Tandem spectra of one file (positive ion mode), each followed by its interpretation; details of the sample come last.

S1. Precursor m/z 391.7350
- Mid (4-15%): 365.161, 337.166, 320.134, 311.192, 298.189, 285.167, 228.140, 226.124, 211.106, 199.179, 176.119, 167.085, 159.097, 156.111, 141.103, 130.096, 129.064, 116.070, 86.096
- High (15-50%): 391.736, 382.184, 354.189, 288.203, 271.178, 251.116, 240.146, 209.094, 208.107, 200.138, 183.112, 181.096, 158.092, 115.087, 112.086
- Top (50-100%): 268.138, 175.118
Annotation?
By mass alone: 141.103 C7H13N2O+, 130.096 C5H12N3O+, 116.070 C5H10NO2+, 115.087 C5H11N2O+, 112.086 C5H10N3+, 86.096 C5H12N+. Formula: undetermined. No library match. Retention 2.7 min.

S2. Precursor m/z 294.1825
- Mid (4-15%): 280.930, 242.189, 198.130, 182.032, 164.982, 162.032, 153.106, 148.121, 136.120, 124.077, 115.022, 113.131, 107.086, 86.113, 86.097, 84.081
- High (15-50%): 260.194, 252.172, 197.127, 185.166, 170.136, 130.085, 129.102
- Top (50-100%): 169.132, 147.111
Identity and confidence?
Precursor loses H2S to 260.194, C2H2O to 252.172. By mass alone: 124.077 C7H10NO+, 86.097 C5H12N+, 84.081 C5H10N+. Formula: undetermined. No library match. Retention 2.8 min.

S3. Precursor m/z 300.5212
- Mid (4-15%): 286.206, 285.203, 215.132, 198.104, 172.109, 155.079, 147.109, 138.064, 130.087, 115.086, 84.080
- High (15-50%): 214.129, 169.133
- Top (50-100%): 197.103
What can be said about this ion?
By mass alone: 84.080 C5H10N+. Formula: undetermined. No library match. Retention 2.9 min.

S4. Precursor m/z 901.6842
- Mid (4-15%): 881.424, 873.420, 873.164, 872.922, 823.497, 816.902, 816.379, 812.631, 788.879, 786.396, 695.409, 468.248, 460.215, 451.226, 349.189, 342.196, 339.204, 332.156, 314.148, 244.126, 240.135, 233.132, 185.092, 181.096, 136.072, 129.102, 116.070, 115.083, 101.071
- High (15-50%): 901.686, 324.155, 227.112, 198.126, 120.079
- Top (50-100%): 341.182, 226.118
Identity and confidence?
By mass alone: 116.070 C5H10NO2+, 101.071 C4H9N2O+. Formula: undetermined. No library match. Retention 2.9 min.

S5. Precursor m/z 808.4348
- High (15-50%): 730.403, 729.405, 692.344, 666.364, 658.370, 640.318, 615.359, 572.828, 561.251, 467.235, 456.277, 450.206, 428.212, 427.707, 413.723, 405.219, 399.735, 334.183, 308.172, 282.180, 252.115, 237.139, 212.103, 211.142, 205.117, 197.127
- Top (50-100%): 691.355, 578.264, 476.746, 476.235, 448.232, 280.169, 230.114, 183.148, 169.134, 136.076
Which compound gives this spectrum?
By mass alone: 169.134 C9H17N2O+, 136.076 C8H10NO+. Possible markers: 136.076 (tyrosine immonium). Formula: undetermined. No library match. Retention 3.7 min.

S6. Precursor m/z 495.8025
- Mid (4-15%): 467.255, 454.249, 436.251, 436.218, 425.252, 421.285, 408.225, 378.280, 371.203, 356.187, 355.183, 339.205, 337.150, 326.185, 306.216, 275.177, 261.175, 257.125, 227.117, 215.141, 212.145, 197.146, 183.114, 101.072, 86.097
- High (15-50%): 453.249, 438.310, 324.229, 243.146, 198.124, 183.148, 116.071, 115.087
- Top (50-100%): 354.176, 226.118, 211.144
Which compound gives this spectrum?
By mass alone: 116.071 C5H10NO2+, 115.087 C5H11N2O+, 101.072 C4H9N2O+, 86.097 C5H12N+. Formula: undetermined. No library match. Retention 3.7 min.

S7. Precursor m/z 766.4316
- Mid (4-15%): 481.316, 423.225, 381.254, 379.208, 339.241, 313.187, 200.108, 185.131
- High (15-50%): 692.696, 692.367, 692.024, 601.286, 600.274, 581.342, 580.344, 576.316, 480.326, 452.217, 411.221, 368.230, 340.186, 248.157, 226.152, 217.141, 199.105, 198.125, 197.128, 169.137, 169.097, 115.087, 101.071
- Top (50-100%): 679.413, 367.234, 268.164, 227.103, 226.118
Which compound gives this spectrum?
By mass alone: 115.087 C5H11N2O+, 101.071 C4H9N2O+. Formula: undetermined. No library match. Retention 3.8 min.

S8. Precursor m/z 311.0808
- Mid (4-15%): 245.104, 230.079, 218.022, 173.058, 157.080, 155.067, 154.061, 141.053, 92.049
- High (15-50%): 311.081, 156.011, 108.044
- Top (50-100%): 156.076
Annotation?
Likely Sulfadimethoxine, COc1cc(NS(=O)(=O)c2ccc(N)cc2)nc(OC)n1 (C12H14N4O4S, [M+H]+). Class: Benzene and substituted derivatives. Retention 3.9 min.
Annotated peaks: m/z 311.081 C12H15N4O4S+ precursor | m/z 245.104 C12H13N4O2+ (loss of H2O2S) | m/z 218.022 C6H8N3O4S+ (*S(=O)(=O)Nc1cc(OC)nc(OC)n1) | m/z 173.058 C9H7N3O+• | m/z 156.076 C6H10N3O2+ (*Nc1cc(OC)nc(OC)n1) | m/z 156.011 C6H6NO2S+ (*S(=O)(=O)c1ccc(N)cc1) | m/z 154.061 C6H8N3O2+ (*Nc1cc(OC)nc(OC)n1) | m/z 108.044 C6H6NO+ | m/z 92.049 C6H6N+ (*c1ccc(N)cc1)
Structure candidates for C12H14N4O4S [M+H]+, most likely first: Sulfadimethoxine, COc1cc(NS(=O)(=O)c2ccc(N)cc2)nc(OC)n1: 0.78 | sulphamoprine, COc1cc(OC)nc(NS(=O)(=O)c2ccc(N)cc2)n1: 0.09 | Sulfadoxine, COc1ncnc(NS(=O)(=O)c2ccc(N)cc2)c1OC: 0.05 | not listed: 0.08

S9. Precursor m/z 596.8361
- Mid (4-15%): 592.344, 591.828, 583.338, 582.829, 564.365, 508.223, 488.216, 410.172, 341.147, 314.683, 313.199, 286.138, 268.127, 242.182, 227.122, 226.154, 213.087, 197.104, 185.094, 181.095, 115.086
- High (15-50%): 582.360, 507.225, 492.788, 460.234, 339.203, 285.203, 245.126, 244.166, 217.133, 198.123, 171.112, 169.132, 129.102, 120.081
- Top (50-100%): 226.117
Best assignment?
By mass alone: 120.081 C8H10N+, 115.086 C5H11N2O+. Possible markers: 120.081 (phenylalanine immonium). Formula: undetermined. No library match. Retention 3.9 min.

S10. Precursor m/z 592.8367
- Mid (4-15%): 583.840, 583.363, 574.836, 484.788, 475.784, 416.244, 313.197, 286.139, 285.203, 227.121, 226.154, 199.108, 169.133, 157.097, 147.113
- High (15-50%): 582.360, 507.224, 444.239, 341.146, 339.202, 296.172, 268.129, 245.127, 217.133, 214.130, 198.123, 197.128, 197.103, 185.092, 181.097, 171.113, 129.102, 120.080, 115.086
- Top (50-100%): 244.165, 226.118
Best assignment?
By mass alone: 120.080 C8H10N+, 115.086 C5H11N2O+. Possible markers: 120.080 (phenylalanine immonium). Formula: undetermined. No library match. Retention 4.0 min.

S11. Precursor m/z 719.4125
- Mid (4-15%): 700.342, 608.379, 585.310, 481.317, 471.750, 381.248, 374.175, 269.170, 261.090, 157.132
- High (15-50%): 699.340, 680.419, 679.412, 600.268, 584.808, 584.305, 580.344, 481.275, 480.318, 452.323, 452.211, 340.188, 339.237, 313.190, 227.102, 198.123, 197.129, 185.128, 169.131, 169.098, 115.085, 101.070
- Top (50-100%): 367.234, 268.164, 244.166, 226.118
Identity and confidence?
By mass alone: 101.070 C4H9N2O+. Formula: undetermined. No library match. Retention 4.1 min.

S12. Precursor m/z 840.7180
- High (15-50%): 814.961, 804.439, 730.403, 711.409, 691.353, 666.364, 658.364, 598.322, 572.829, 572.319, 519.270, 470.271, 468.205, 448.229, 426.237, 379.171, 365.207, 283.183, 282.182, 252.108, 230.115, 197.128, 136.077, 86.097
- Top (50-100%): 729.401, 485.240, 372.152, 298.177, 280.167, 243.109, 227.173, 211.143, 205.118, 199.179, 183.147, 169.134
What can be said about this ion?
By mass alone: 169.134 C9H17N2O+, 136.077 C8H10NO+, 86.097 C5H12N+. Possible markers: 136.077 (tyrosine immonium), 86.097 (leucine or isoleucine immonium). Formula: undetermined. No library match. Retention 4.2 min.

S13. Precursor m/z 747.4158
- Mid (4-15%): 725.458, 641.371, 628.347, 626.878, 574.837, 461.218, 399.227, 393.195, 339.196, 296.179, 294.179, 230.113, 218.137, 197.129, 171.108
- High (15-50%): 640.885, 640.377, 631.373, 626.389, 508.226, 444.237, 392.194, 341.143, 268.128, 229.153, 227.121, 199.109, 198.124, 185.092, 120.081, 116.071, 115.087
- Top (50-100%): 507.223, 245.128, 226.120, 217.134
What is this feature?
By mass alone: 120.081 C8H10N+, 116.071 C5H10NO2+, 115.087 C5H11N2O+. Possible markers: 120.081 (phenylalanine immonium). Formula: undetermined. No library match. Retention 4.3 min.

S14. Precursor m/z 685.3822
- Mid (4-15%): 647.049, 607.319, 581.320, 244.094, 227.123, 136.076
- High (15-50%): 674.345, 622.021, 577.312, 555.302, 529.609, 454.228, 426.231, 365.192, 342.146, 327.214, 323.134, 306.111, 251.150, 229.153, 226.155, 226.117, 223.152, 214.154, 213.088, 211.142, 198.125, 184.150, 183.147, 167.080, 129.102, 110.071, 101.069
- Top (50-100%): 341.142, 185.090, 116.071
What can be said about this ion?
By mass alone: 136.076 C8H10NO+, 116.071 C5H10NO2+, 110.071 C5H8N3+. Possible markers: 110.071 (histidine immonium). Formula: undetermined. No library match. Retention 4.4 min.

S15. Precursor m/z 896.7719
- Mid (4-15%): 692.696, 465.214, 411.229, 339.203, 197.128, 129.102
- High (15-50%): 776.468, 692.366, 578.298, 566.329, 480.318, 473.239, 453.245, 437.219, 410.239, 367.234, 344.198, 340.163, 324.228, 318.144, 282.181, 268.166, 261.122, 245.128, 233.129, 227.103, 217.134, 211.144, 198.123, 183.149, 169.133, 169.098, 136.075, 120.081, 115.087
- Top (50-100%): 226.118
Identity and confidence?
By mass alone: 120.081 C8H10N+, 115.087 C5H11N2O+. Possible markers: 120.081 (phenylalanine immonium). Formula: undetermined. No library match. Retention 4.6 min.

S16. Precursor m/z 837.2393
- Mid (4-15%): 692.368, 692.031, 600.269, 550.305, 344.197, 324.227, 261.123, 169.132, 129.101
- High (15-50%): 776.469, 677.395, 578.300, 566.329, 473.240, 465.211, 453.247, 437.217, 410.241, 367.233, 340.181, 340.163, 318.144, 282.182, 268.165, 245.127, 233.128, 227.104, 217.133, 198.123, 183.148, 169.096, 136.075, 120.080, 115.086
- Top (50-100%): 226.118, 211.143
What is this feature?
By mass alone: 120.080 C8H10N+, 115.086 C5H11N2O+. Possible markers: 120.080 (phenylalanine immonium). Formula: undetermined. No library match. Retention 4.7 min.

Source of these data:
Source: Homo sapiens
Mass spectrometer: maXis
Study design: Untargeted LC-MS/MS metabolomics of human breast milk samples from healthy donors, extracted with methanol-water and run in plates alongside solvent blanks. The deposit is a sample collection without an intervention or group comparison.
This injection: method: positive ESI, C18 RP-UPLC, maXis Impact, 10 uL injection; material: breast milk; extract: methanol-water (4:1); clinical group: healthy
Tags: breast milk, GNPS, SEED CMI
Accession: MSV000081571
